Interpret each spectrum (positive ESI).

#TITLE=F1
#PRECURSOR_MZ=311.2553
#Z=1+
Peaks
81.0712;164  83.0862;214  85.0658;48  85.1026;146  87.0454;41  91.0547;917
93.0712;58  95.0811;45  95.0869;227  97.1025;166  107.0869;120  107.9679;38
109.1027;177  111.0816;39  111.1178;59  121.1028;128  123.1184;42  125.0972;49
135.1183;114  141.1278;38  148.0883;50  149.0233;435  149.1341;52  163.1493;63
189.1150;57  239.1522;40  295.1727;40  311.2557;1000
Ion formula probably C17H36NaO3+. tR 7.4 min.

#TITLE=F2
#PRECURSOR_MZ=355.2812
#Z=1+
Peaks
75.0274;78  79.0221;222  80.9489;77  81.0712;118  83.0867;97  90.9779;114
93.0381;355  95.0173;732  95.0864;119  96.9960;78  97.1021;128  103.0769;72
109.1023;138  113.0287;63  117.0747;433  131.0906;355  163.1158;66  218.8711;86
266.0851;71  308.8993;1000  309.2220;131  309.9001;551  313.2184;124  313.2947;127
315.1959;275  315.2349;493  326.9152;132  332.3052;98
Ion formula probably C21H39O4+. A better scan would help confirm this. tR 7.5 min.

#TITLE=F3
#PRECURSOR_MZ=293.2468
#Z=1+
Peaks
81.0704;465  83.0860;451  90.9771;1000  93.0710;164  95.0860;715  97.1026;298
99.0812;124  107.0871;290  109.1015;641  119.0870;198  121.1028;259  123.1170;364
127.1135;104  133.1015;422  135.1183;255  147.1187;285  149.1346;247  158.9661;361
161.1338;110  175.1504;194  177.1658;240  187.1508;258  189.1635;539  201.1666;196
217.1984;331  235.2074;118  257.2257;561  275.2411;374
Losses from the precursor: 2 H2O to 257.2257. Small ions: 161.1338 C12H17+, 133.1015 C10H13+, 123.1170 C9H15+, 109.1015 C8H13+, 99.0812 C6H11O+, 97.1026 C7H13+, 95.0860 C7H11+, 93.0710 C7H9+, 83.0860 C6H11+, 81.0704 C6H9+. tR 7.5 min.

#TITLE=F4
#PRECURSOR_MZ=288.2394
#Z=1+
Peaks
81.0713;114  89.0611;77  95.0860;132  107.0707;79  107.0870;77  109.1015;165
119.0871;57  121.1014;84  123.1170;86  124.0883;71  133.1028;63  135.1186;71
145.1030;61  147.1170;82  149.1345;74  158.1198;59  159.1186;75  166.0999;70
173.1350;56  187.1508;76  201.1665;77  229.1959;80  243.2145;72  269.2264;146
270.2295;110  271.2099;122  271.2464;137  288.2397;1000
Ion formula probably C20H31O+. The selected precursor is its M+1 isotope peak. tR 7.5 min.

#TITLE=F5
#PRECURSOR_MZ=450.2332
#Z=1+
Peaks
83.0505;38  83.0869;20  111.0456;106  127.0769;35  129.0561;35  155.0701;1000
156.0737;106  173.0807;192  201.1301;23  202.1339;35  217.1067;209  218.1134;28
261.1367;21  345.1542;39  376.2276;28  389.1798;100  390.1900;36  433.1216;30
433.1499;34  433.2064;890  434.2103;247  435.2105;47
[M+NH4]+ of C20H32O10, probably 1,4,7,14,17,20-hexaoxacyclohexacosane-8,13,21,26-tetrone, O=C1CCCCC(=O)OCCOCCOC(=O)CCCCC(=O)OCCOCCO1. Class: Carboxylic acids and derivatives. tR 7.5 min.
Peaks: m/z 155.0701 C8H11O3+ | m/z 173.0807 C8H13O4+ | m/z 217.1067 C10H17O5+ | m/z 389.1798 C18H29O9+ loss of C2H7NO | m/z 433.2064 C20H33O10+ loss of NH3
Possible structures for C20H32O10 [M+NH4]+ (probability): 1,4,7,14,17,20-hexaoxacyclohexacosane-8,13,21,26-tetrone, O=C1CCCCC(=O)OCCOCCOC(=O)CCCCC(=O)OCCOCCO1: 74% | other: 26%

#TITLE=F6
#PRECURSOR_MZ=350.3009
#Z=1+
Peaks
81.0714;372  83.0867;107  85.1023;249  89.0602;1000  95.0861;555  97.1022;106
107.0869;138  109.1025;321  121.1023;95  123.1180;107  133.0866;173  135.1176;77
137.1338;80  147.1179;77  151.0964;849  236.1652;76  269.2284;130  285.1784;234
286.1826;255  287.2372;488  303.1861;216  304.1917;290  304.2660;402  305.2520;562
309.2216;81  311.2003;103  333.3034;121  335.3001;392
Small ions: 147.1179 C11H15+, 137.1338 C10H17+, 135.1176 C10H15+, 123.1180 C9H15+, 121.1023 C9H13+, 109.1025 C8H13+, 107.0869 C8H11+, 97.1022 C7H13+, 95.0861 C7H11+, 89.0602 C4H9O2+, 85.1023 C6H13+, 83.0867 C6H11+. Often a marker: 89.0602 (polyethylene glycol unit); isomers are possible. tR 7.4 min.

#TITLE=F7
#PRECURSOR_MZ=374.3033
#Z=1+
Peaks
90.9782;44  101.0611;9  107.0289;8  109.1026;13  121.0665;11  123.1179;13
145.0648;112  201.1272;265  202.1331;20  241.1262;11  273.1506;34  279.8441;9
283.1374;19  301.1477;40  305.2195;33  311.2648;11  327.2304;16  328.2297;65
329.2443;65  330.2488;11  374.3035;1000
Composition C22H41NNaO2+; not identified further. Another ion of the same compound would help confirm this. tR 7.5 min.

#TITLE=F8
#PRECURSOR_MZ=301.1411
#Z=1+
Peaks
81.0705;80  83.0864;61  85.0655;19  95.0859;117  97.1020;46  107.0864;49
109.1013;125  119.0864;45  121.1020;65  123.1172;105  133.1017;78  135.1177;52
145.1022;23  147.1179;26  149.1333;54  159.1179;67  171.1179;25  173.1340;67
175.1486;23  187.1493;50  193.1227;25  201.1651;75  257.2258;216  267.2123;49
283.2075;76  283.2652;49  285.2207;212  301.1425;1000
Likely formula C16H22O4 ([M+Na]+, ion C16H22NaO4+). tR 7.5 min.
Peaks: m/z 81.0705 C6H9+ | m/z 83.0864 C6H11+ | m/z 85.0655 C5H9O+ | m/z 95.0859 C7H11+ | m/z 97.1020 C7H13+ | m/z 107.0864 C8H11+ | m/z 109.1013 C8H13+ | m/z 119.0864 C9H11+ | m/z 121.1020 C9H13+ | m/z 123.1172 C9H15+ | m/z 133.1017 C10H13+ | m/z 135.1177 C10H15+ | m/z 145.1022 C11H13+ | m/z 147.1179 C11H15+ | m/z 149.1333 C11H17+ | m/z 159.1179 C12H15+ | m/z 171.1179 C13H15+ | m/z 173.1340 C13H17+ | m/z 175.1486 C13H19+ | m/z 187.1493 C14H19+ | m/z 193.1227 C12H17O2+ | m/z 301.1425 C16H22NaO4+ precursor

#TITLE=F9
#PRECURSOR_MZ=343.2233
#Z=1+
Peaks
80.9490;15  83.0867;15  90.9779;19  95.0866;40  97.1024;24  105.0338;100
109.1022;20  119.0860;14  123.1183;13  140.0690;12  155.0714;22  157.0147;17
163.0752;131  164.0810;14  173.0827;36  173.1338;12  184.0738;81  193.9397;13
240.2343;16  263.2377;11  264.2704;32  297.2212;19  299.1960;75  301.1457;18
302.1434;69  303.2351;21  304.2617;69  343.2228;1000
Small ions: 173.1338 C13H17+, 155.0714 C8H11O3+, 123.1183 C9H15+, 119.0860 C9H11+, 109.1022 C8H13+, 97.1024 C7H13+, 95.0866 C7H11+, 83.0867 C6H11+. tR 7.5 min.

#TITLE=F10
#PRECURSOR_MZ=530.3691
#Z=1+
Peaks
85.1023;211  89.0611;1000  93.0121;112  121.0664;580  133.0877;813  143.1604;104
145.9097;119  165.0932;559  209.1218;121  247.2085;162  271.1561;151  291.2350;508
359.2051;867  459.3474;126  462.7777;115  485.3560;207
Small ions: 89.0611 C4H9O2+, 85.1023 C6H13+. Often a marker: 89.0611 (polyethylene glycol unit); isomers are possible. tR 7.4 min.

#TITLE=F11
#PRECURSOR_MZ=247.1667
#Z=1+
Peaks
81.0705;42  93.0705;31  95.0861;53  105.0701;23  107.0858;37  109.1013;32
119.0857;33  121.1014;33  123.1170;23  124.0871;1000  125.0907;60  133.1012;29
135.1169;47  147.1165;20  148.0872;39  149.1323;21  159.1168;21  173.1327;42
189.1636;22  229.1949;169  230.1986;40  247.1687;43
Ion formula probably C12H19N6+. A better scan would help confirm this. tR 7.2 min.
Peaks: m/z 81.0705 C6H9+ | m/z 95.0861 C7H11+ | m/z 124.0871 C6H10N3+ | m/z 247.1687 C12H19N6+ precursor

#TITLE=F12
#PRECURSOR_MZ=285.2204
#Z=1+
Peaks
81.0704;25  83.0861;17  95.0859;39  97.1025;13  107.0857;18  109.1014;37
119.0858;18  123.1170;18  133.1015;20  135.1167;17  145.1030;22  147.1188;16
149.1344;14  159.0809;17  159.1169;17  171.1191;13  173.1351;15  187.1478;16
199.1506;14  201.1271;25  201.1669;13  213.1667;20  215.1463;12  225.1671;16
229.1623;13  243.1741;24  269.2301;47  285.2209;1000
Composition C18H30NaO+; not identified further. Another ion of the same compound would help confirm this. tR 7.4 min.

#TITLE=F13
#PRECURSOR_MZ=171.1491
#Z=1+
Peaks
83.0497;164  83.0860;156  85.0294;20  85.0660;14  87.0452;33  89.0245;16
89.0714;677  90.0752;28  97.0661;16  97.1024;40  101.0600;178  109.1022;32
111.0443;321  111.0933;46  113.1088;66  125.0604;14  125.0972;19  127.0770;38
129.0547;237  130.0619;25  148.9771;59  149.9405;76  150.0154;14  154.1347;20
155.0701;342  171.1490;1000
Likely formula C9H18N2O ([M+H]+, ion C9H19N2O+). tR 7.4 min.

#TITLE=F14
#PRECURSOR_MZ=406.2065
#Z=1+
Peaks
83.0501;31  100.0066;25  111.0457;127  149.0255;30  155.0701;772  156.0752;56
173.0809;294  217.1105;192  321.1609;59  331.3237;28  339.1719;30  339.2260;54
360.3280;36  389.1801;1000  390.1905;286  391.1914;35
[M+NH4]+ of C18H28O9; a weak lead is 1,4,7,14,17-pentaoxacyclotricosane-8,13,18,23-tetrone, O=C1CCCCC(=O)OCCOC(=O)CCCCC(=O)OCCOCCO1 or something close to it. Class: Carboxylic acids and derivatives. tR 7.5 min.
Peaks: m/z 155.0701 C8H11O3+ | m/z 173.0809 C8H13O4+ | m/z 217.1105 C13H15NO2+• | m/z 389.1801 C18H29O9+ loss of NH3 | m/z 390.1905 C18H30O9+•
Possible structures for C18H28O9 [M+NH4]+ (probability): 1,4,7,14,17-pentaoxacyclotricosane-8,13,18,23-tetrone, O=C1CCCCC(=O)OCCOC(=O)CCCCC(=O)OCCOCCO1: 38% | other: 62%

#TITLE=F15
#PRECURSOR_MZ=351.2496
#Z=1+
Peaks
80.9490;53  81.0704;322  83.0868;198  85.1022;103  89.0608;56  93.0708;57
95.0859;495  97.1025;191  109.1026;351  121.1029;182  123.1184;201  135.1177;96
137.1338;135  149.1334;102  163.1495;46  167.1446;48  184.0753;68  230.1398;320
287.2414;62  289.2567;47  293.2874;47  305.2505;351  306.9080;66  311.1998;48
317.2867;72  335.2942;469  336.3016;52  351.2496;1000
Likely formula C19H36O4 ([M+Na]+, ion C19H36NaO4+). tR 7.6 min.
Peaks: m/z 81.0704 C6H9+ | m/z 83.0868 C6H11+ | m/z 85.1022 C6H13+ | m/z 93.0708 C7H9+ | m/z 95.0859 C7H11+ | m/z 97.1025 C7H13+ | m/z 109.1026 C8H13+ | m/z 123.1184 C9H15+ | m/z 135.1177 C10H15+ | m/z 137.1338 C10H17+ | m/z 149.1334 C11H17+ | m/z 163.1495 C12H19+ | m/z 167.1446 C11H19O+ | m/z 351.2496 C19H36NaO4+ precursor

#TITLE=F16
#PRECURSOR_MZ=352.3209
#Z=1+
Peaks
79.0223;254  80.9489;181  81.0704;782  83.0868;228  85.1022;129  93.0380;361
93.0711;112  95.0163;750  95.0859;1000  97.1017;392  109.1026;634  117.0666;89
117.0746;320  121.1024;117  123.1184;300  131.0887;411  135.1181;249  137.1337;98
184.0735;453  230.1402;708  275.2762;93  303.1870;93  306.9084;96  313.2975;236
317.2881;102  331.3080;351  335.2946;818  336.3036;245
Losses from the precursor: NH3 to 335.2946. Tentative formulas, best first: C22H42NO2+ (55% of fragment height). Top candidate: [M+H]+ of C22H41NO2. Assuming C22H42NO2+: main product ions: 335.2946 C22H39O2+, 275.2762 C20H35+, 137.1337 C10H17+, 135.1181 C10H15+, 123.1184 C9H15+, 121.1024 C9H13+, 109.1026 C8H13+, 97.1017 C7H13+, 95.0859 C7H11+, 93.0711 C7H9+, 85.1022 C6H13+, 83.0868 C6H11+, 81.0704 C6H9+. tR 7.5 min.

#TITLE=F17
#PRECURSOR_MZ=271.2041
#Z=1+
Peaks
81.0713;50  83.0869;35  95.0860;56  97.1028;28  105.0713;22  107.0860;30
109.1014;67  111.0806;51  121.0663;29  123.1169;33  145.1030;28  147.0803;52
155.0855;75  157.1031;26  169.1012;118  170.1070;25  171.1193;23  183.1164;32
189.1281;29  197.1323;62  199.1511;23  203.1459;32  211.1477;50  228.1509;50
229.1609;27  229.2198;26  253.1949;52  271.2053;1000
Losses from the precursor: H2O to 253.1949. Tentative formulas, best first: C19H27O+ (88% of fragment height). Assuming C19H27O+: fragment formulas: 253.1949 C19H25+, 229.1609 C16H21O+, 211.1477 C16H19+, 197.1323 C15H17+, 189.1281 C13H17O+, 183.1164 C14H15+, 169.1012 C13H13+, 155.0855 C12H11+, 147.0803 C10H11O+, 123.1169 C9H15+, 121.0663 C8H9O+, 111.0806 C7H11O+, 109.1014 C8H13+, 107.0860 C8H11+, 105.0713 C8H9+, 95.0860 C7H11+, 83.0869 C6H11+, 81.0713 C6H9+. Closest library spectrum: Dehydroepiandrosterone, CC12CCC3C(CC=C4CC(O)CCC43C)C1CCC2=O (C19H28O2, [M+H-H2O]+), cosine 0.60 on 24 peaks; too weak to name it. tR 7.5 min.

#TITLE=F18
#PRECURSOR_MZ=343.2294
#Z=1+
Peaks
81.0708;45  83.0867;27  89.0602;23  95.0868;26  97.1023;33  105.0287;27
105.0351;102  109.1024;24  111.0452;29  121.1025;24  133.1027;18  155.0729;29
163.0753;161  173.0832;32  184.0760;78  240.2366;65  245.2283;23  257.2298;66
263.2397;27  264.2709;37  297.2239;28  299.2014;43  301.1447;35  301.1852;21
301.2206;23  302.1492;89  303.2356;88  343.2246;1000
Losses from the precursor: C2H2O to 301.2206, C3H6 to 301.1852, CH2O2 to 297.2239, C3H2O3 to 257.2298. Small ions: 133.1027 C10H13+, 121.1025 C9H13+, 111.0452 C6H7O2+, 109.1024 C8H13+, 97.1023 C7H13+, 95.0868 C7H11+, 89.0602 C4H9O2+, 83.0867 C6H11+, 81.0708 C6H9+. tR 7.3 min.

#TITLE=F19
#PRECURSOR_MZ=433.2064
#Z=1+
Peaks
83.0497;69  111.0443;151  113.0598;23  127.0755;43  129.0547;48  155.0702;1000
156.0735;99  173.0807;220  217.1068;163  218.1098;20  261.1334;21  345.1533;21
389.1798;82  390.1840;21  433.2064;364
Tentatively 1,4,7,14,17,20-hexaoxacyclohexacosane-8,13,21,26-tetrone, O=C1CCCCC(=O)OCCOCCOC(=O)CCCCC(=O)OCCOCCO1 (C20H32O10, [M+H]+). Class: Carboxylic acids and derivatives. tR 7.5 min.
Peaks: m/z 83.0497 C5H7O+ | m/z 111.0443 C6H7O2+ | m/z 127.0755 C7H11O2+ | m/z 129.0547 C6H9O3+ | m/z 155.0702 C8H11O3+ | m/z 173.0807 C8H13O4+ | m/z 217.1068 C10H17O5+ | m/z 389.1798 C18H29O9+ loss of C2H4O | m/z 433.2064 C20H33O10+ precursor
Possible structures for C20H32O10 [M+H]+ (probability): 1,4,7,14,17,20-hexaoxacyclohexacosane-8,13,21,26-tetrone, O=C1CCCCC(=O)OCCOCCOC(=O)CCCCC(=O)OCCOCCO1: 67% | other: 33%

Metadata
Source: Homo sapiens
Instrument: Q Exactive
Study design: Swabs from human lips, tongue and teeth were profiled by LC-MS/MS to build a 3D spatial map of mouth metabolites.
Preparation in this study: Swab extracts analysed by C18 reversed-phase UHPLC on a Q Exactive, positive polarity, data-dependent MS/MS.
Method: C18 RP-UHPLC, Q Exactive, positive mode
Material: mouth swab
Dataset: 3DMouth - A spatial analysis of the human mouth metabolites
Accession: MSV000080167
